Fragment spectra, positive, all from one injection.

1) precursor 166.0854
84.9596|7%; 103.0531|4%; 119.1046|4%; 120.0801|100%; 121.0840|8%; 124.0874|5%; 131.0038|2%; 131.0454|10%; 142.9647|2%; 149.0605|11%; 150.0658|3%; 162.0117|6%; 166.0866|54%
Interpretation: Likely formula C9H11NO2 ([M+H]+, ion C9H12NO2+). A better scan would help confirm this. Confidence 0.83. RT 0.7 min.
Possible structures (probability): Phenylalanine, NC(Cc1ccccc1)C(=O)O as [M+H]+, p=0.19 | Cinnamic acid, O=C(O)C=Cc1ccccc1 as [M+NH4]+, p=0.08 | something else, p=0.73
Peak assignments: 166.0866 C9H12NO2+ (precursor) | 120.0801 C8H10N+ (loss of CH2O2) | 103.0531 C8H7+ (loss of CH5NO2)

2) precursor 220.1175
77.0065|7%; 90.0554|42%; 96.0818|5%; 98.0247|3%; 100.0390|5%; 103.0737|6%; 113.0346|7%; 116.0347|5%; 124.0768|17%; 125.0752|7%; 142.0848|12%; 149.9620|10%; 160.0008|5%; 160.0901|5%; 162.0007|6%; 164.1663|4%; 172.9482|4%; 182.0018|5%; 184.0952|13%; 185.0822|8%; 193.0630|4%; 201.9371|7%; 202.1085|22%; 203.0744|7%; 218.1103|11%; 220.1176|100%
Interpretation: Ion formula C9H18NO5+; adduct and structure open. A better scan would help confirm this. RT 0.9 min.

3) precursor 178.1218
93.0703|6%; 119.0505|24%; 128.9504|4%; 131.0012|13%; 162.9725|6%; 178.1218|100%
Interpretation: Ion formula C11H16NO+; adduct and structure open. A better scan would help confirm this. RT 1.8 min.

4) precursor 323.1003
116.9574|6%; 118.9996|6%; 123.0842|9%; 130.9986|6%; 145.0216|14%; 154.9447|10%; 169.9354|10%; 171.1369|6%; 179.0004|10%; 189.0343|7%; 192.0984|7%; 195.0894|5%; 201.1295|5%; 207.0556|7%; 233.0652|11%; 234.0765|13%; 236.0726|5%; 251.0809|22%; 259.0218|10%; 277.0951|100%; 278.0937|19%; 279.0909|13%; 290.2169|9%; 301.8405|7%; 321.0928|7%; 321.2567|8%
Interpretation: Likely formula C18H14N2O4 ([M+H]+, ion C18H15N2O4+). A better scan would help confirm this. Confidence 0.76. RT 1.8 min.
Peak assignments: 277.0951 C17H13N2O2+ (loss of CH2O2) | 251.0809 C15H11N2O2+ (loss of C3H4O2) | 234.0765 C12H12NO4+ (loss of C6H3N) | 207.0556 C13H7N2O+

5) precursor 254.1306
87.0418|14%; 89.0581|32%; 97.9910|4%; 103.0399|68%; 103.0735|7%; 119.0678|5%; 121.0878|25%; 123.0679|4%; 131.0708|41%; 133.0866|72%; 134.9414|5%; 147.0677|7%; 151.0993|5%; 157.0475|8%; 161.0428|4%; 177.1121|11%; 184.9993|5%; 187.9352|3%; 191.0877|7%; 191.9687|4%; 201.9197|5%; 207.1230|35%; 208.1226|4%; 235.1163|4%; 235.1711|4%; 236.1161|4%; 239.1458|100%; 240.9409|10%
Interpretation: Unknown. RT 1.8 min.

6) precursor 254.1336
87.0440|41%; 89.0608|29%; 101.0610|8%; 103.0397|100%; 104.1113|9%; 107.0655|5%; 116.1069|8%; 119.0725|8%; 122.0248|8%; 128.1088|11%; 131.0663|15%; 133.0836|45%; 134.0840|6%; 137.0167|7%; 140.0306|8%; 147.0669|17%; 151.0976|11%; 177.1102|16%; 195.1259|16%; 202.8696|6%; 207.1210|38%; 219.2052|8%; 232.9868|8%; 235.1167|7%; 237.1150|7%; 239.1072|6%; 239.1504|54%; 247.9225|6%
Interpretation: Likely magnesium adduct ion: MgC8H21N3O3Na+. Confidence 0.52. RT 1.9 min.

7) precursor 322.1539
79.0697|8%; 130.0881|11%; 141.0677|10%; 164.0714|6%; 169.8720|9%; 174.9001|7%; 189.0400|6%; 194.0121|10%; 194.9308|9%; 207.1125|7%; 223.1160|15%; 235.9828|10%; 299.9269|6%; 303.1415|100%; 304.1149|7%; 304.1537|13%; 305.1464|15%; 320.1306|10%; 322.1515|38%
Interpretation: Best ion formula, uncertain: C19H20N3O2+. A better scan would help confirm this. RT 2.0 min.

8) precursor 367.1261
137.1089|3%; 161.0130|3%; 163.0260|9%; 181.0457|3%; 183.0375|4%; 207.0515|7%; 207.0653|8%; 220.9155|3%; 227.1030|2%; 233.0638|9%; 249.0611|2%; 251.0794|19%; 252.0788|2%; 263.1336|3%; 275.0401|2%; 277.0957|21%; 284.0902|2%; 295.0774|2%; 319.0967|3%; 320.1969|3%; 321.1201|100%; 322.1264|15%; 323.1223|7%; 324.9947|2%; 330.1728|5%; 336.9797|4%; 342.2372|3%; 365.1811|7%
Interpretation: Best ion formula, uncertain: C20H19N2O5+. A better scan would help confirm this. RT 2.2 min.

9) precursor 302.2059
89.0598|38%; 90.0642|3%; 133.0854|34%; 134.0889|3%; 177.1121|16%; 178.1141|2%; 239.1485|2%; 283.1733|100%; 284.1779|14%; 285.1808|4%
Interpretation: Likely magnesium adduct ion: MgC16H31O2Na+. Confidence 0.53. RT 2.2 min.

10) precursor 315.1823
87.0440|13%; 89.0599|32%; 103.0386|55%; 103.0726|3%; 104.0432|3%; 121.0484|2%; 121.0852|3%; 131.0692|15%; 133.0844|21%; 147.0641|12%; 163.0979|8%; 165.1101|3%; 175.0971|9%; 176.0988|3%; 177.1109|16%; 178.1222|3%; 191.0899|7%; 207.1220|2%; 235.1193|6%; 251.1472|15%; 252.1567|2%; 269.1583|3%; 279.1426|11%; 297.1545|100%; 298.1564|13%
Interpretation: Likely magnesium adduct ion: MgC15H31O3S+. Confidence 0.50. RT 2.2 min.

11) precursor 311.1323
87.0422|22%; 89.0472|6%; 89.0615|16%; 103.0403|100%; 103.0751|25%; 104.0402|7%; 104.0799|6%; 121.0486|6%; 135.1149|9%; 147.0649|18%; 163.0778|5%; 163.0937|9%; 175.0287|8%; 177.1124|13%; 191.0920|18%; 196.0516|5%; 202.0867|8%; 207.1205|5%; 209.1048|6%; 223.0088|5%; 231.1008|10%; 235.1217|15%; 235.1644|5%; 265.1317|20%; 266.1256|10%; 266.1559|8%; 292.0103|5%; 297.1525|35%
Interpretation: Best ion formula, uncertain: C12H23O9+. A better scan would help confirm this. RT 2.2 min.

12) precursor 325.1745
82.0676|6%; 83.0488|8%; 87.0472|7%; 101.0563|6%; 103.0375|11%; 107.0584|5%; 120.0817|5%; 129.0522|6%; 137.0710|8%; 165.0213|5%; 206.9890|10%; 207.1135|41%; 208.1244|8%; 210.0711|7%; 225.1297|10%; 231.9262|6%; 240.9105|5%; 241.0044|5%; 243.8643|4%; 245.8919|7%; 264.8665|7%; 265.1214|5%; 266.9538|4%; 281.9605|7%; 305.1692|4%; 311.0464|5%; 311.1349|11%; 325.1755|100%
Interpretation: Best ion formula, uncertain: C16H25N2O5+. A better scan would help confirm this. RT 2.2 min.

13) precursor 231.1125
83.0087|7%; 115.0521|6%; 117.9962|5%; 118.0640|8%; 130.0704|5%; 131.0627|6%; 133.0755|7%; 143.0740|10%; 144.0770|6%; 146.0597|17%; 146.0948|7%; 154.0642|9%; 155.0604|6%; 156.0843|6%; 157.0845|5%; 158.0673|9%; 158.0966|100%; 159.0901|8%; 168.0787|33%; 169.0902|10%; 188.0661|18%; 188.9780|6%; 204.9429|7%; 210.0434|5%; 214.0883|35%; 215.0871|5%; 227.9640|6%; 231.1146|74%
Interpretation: By mass alone: 158.0966 C11H12N+, 133.0755 C8H9N2+, 118.0640 C8H8N+. RT 2.3 min.

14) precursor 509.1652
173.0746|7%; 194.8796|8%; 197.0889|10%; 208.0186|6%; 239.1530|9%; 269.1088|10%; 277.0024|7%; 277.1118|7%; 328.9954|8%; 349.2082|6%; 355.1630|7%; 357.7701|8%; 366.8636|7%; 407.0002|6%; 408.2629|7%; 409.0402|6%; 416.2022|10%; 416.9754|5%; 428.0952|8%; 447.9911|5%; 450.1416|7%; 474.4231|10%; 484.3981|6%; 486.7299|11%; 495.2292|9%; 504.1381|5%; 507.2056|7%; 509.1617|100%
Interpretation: Best ion formula, uncertain: C22H30NaO12+. A better scan would help confirm this. RT 2.3 min.

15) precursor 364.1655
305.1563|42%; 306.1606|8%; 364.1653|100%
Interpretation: Ion formula C21H22N3O3+; adduct and structure open. A better scan would help confirm this. RT 2.4 min.

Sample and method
Organism or sample type: Homo sapiens
Mass spectrometer: maXis
Study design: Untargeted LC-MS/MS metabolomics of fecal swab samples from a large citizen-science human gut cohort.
Clinical group: healthy
Extract: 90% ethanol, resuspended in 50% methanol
Material: feces
Study: AmericanGut3K dataset
Tags: Fecal
Repository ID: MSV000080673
